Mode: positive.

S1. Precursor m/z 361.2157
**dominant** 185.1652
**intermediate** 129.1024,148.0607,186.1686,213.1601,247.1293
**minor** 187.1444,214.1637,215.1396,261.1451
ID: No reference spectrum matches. Ranked ion formulas (unconfirmed): C17H33N2O4S+ (62% of fragment height). Fragments with one fitting formula: 148.0607 C5H10NO4+. Elutes at 0.6 min.

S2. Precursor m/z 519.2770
**dominant** 113.0711 [C5H9N2O+],114.0551 [C5H8NO2+],131.0817 [C5H11N2O2+],432.2267,432.7281,453.2318 [C16H33N6O9+ loss of C5H6],453.7335,519.2707
**intermediate** 129.1024,388.1985
ID: Likely formula C21H38N6O9 ([M+H]+, ion C21H39N6O9+). A better scan would help confirm this. (p = 0.91). Elutes at 0.7 min.

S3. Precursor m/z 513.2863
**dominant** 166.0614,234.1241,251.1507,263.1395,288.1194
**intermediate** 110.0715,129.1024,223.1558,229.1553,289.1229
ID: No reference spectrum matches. No formula scored well. Fragments with one fitting formula: 110.0715 C5H8N3+. Elutes at 2.3 min.

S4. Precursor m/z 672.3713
**dominant** 129.1023,211.1444 [C11H19N2O2+],268.1659 [C13H22N3O3+],271.1404 [C11H19N4O4+],342.2142,413.2510,579.3257 [C26H43N8O7+ loss of C2H7NO3]
**intermediate** 325.1877,441.2461,569.3429
ID: Ion formula probably C28H50N9O10+. (p = 0.75). Elutes at 2.5 min.

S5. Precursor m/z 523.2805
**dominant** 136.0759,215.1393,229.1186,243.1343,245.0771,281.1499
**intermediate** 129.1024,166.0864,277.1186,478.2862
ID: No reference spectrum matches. Ranked ion formulas (unconfirmed): C30H39N2O6+ (85% of fragment height). Fragments with one fitting formula: 136.0759 C8H10NO+. Elutes at 2.5 min.

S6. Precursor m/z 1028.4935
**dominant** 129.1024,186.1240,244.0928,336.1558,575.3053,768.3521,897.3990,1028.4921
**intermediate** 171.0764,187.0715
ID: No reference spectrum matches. No formula scored well. Fragments with one fitting formula: 171.0764 C7H11N2O3+. Elutes at 2.6 min.

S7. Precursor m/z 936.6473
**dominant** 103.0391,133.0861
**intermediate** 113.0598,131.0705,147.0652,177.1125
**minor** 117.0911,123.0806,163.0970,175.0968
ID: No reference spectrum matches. No formula scored well. Fragments with one fitting formula: 163.0970 C7H15O4+, 133.0861 C6H13O3+, 131.0705 C6H11O3+, 123.0806 C8H11O+, 117.0911 C6H13O2+, 113.0598 C6H9O2+, 103.0391 C4H7O3+. Elutes at 7.9 min.

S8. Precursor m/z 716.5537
**dominant** 133.0861 [C6H13O3+]
**intermediate** 177.1126 [C8H17O4+],575.5040
**minor** 103.0391 [C4H7O3+],123.0419,123.0804,131.0704 [C6H11O3+],134.0893,178.1159,576.5060
ID: Likely formula C36H74O12 ([M+NH4]+, ion C36H78NO12+). A better scan would help confirm this. (p = 0.87). Elutes at 8.2 min.
Candidates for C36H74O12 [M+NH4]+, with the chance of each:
CCCCCCCCCCCCCCOCCOCCOCCOCCOCCOCCOCCOCCOCCOCCOCCO 0.42
none of these 0.58

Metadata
Source: Pseudomonas sp. GM21
Mass spectrometer: Q Exactive
Material: culture supernatant
Strain: Pseudomonas sp. GM21
Extract: methanol-water (1:1)
Medium: R2A
Method: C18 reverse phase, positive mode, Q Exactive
Data set: Populus trees 153 microbial isolates
